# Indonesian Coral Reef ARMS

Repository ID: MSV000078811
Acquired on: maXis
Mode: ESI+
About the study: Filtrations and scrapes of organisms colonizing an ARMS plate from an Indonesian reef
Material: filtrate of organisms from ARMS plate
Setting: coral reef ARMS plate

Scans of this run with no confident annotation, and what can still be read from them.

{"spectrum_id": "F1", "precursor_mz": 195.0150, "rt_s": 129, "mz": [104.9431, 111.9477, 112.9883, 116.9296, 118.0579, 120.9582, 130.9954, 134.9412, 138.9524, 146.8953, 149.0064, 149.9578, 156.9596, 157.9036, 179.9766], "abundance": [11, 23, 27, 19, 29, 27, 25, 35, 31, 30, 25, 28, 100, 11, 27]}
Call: Likely inorganic or metal-containing ion.

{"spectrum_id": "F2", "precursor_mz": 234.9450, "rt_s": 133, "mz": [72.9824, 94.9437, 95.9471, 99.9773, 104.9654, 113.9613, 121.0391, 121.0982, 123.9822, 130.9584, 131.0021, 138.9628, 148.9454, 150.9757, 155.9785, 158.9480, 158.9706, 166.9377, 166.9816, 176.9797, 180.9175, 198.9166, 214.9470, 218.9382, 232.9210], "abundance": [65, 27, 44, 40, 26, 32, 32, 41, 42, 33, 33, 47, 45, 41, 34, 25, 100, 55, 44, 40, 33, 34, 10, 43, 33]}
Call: Likely inorganic or metal-containing ion.

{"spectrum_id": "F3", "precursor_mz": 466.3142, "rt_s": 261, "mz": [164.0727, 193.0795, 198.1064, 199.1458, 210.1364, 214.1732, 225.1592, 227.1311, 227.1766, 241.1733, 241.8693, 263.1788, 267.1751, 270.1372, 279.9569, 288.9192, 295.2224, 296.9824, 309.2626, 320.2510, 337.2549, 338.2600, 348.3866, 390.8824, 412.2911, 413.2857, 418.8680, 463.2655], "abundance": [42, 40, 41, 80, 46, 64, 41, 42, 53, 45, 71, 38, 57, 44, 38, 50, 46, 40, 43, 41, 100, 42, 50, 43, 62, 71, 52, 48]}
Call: Tentative composition C26H44NO6+. This scan alone may not settle the call. Much of the strong signal is not assigned to this ion.

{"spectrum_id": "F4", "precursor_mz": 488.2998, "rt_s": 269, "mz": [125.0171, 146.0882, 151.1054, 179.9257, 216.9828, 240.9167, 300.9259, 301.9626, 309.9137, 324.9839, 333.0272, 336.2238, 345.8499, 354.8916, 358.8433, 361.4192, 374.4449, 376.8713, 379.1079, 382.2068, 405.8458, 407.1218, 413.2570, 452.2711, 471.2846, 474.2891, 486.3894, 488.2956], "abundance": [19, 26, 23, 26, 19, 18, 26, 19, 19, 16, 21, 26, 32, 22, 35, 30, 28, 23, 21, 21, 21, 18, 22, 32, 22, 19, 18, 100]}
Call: Tentative composition C26H43NNaO6+. This ion alone may not settle the call. Much of the strong signal is not assigned to this ion.

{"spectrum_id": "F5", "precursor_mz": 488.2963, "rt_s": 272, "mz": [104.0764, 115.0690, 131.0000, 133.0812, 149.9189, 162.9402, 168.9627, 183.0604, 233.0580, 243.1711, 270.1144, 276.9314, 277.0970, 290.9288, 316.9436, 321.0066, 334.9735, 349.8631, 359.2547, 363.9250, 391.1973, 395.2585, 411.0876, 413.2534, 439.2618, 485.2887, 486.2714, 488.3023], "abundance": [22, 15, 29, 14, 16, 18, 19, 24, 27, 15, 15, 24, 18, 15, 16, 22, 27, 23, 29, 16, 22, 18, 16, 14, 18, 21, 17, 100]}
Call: Tentative composition C26H43NNaO6+. This ion alone may not settle the call. Much of the strong signal is not assigned to this ion.

{"spectrum_id": "F6", "precursor_mz": 483.3413, "rt_s": 310, "mz": [125.0995, 158.0799, 159.1163, 185.1292, 199.1443, 209.1320, 211.1441, 213.1613, 227.1387, 227.1771, 228.1856, 239.1733, 241.1911, 295.2072, 295.2468, 304.1915, 309.2517, 319.2386, 320.2394, 337.2508, 338.2506, 355.2609, 412.2819, 413.2866, 414.2829, 414.3138, 430.2913, 431.2951], "abundance": [7, 13, 7, 8, 14, 15, 7, 17, 11, 13, 7, 6, 8, 7, 12, 11, 7, 30, 12, 79, 19, 7, 100, 21, 6, 9, 19, 10], "annotation": ["", "C7H12NO3+", "C12H15+", "C9H17N2O2+", "C10H19N2O2+", "C16H17+", "C11H19N2O2+", "C11H21N2O2+", "C11H19N2O3+", "C12H23N2O2+", "", "C13H23N2O2+", "C13H25N2O2+", "", "", "", "C18H33N2O2+ (C8H14O4 lost)", "C19H31N2O2+ (C7H16O4 lost)", "", "", "", "", "", "", "C22H40NO6+ (C4H7N lost)", "", "C26H40NO4+ (2 H2O + NH3 lost)", ""]}
Call: [M+NH4]+ of C26H43NO6; best candidate, uncertain: glycocholic acid, CC(CCC(=O)NCC(=O)O)C1CCC2C3C(O)CC4CC(O)CCC4(C)C3CC(O)C12C. Likely class: Steroids and steroid derivatives.
Possible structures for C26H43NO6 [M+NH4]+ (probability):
glycocholic acid, CC(CCC(=O)NCC(=O)O)C1CCC2C3C(O)CC4CC(O)CCC4(C)C3CC(O)C12C 0.68
glycohyocholic acid, CC(CCC(=O)NCC(=O)O)C1CCC2C3C(O)C(O)C4CC(O)CCC4(C)C3CCC12C 0.06
CC(CCC(=O)NCC(=O)O)C1CCC2C3(O)CCC4CC(O)CCC4(C)C3CC(O)C12C 0.03
something else 0.23
